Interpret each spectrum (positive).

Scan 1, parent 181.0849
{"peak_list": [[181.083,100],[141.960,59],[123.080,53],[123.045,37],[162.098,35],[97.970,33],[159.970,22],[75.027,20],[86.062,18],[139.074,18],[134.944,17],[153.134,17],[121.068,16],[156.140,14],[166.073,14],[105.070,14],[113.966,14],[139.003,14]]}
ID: Mass differences fit C2H2O to 139.074. Fragments with one fitting formula: 123.045 C7H7O2+, 105.070 C8H9+. It comes off at 134 s.

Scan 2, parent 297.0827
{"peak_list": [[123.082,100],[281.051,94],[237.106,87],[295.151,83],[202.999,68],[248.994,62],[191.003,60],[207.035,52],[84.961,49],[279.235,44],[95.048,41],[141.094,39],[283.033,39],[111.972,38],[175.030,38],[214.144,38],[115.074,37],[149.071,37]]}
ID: [M+Na]+ of C12H13F3N2O2; best candidate, uncertain: Fluzinamide, CNC(=O)N1CC(Oc2cccc(C(F)(F)F)c2)C1. Some main peaks are unassigned, so the spectrum may be mixed. It comes off at 136 s.

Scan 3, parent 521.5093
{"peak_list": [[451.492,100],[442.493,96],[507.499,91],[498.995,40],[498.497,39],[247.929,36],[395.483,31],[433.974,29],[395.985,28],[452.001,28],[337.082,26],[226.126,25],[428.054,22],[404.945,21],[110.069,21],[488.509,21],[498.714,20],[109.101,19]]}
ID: Fragments with one fitting formula: 109.101 C8H13+. It comes off at 137 s.

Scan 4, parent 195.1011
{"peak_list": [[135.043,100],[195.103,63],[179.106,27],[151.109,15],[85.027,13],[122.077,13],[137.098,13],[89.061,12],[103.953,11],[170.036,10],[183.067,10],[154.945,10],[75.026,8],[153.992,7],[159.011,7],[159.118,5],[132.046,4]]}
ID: Tentative composition C11H15O3+. A better scan would help confirm this. It comes off at 137 s.

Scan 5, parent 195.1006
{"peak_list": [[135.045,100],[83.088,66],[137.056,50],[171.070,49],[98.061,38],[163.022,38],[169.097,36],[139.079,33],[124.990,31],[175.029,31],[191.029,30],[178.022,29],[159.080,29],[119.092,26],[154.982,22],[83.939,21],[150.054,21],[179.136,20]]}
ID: Tentative composition C11H15O3+. A better scan would help confirm this. It comes off at 139 s.

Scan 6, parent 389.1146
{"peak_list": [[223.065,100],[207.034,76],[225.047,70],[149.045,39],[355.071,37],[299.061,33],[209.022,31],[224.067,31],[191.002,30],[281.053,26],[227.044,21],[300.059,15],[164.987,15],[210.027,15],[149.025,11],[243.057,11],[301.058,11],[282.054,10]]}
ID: Mass differences fit C6H10O4 to 243.057. It comes off at 140 s.

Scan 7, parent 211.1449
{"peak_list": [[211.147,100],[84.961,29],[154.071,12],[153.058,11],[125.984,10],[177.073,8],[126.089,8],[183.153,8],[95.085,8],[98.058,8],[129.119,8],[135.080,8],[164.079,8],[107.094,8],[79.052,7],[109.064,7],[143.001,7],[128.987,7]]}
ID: Fragments with one fitting formula: 95.085 C7H11+. It comes off at 142 s.

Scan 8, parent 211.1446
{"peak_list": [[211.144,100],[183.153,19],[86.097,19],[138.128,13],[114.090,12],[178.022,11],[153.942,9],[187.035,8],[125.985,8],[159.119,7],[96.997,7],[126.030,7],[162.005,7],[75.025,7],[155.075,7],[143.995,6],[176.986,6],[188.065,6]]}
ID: Ion formula C11H19N2O2+; adduct and structure open. It comes off at 143 s.

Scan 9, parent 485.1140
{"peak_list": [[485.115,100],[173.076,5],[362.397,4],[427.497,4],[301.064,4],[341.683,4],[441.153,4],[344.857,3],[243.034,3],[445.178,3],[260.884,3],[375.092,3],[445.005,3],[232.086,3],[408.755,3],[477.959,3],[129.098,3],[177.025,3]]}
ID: Tentative composition C23H21F3N2NaO3S+. Another ion of the same compound would help confirm this. It comes off at 146 s.

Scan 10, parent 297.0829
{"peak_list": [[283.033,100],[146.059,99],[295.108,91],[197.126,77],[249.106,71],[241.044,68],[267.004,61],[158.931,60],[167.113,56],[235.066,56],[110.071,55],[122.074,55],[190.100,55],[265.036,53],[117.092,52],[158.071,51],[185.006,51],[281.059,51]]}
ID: Fragments with one fitting formula: 110.071 C5H8N3+. Commonly read as 110.071 (histidine immonium), though other structures fit. It comes off at 147 s.

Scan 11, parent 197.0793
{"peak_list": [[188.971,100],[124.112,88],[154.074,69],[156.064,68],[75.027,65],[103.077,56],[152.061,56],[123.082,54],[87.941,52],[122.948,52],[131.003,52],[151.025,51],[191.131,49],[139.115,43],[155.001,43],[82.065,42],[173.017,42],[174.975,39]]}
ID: Mass differences fit HNCO to 154.074. It comes off at 149 s.

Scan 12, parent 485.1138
{"peak_list": [[485.113,100,"precursor"],[357.009,13],[349.210,12],[251.987,11],[255.119,10],[158.088,9],[281.870,9],[209.029,9,"C8H5F3N2Na+"],[244.098,9],[258.839,9],[170.982,9],[189.050,9],[269.953,9],[462.944,9],[175.026,9],[402.474,9],[126.080,8],[142.072,8]]}
ID: Tentative composition C23H21F3N2NaO3S+. Another ion of the same compound would help confirm this. Estimated probability 0.63. It comes off at 149 s.

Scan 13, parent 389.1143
{"peak_list": [[223.063,100],[225.045,95,"C13H6FN2O+ (C7H10F2O2 lost)"],[207.034,91,"C10H6FNO3+•"],[226.042,35],[209.016,22],[265.023,21,"C12H4F3N2O2+ (C8H12O lost)"],[149.047,19,"C8H7NO2+•"],[224.065,19],[300.066,18],[281.056,18,"C13H8F3N2O2+ (C7H8O lost)"],[297.088,17,"C19H12F3+ (CH4N2O3 lost)"],[299.071,17],[167.054,14,"C9H7F2N+•"],[371.236,14],[213.004,13],[227.036,13],[301.059,13],[84.045,12,"C4H6NO+"]]}
ID: Tentative composition C20H16F3N2O3+. A better scan would help confirm this. Estimated probability 0.76. It comes off at 150 s.

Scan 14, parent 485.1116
{"peak_list": [[485.113,100,"precursor"],[110.071,13],[187.080,8],[99.046,6],[393.427,6],[408.499,6],[105.067,6],[395.148,5,"C22H21F3NNaO+•"],[461.201,5],[265.000,5],[209.021,5],[101.070,5],[198.042,5],[296.084,5],[210.016,5],[300.077,5],[382.256,5],[483.326,5]]}
ID: Tentative composition C23H21F3N2NaO3S+. Another ion of the same compound would help confirm this. Estimated probability 0.64. It comes off at 150 s.

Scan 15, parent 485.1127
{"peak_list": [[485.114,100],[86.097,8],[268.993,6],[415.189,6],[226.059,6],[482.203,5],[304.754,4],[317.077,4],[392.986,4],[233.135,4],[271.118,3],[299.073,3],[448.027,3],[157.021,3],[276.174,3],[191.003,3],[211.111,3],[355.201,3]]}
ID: Tentative composition C23H21F3N2NaO3S+. Another ion of the same compound would help confirm this. It comes off at 151 s.

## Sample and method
Instrument: maXis
Method: maXis
Run type: blank
Title: UCSF E lenta cultures of 30 isolates
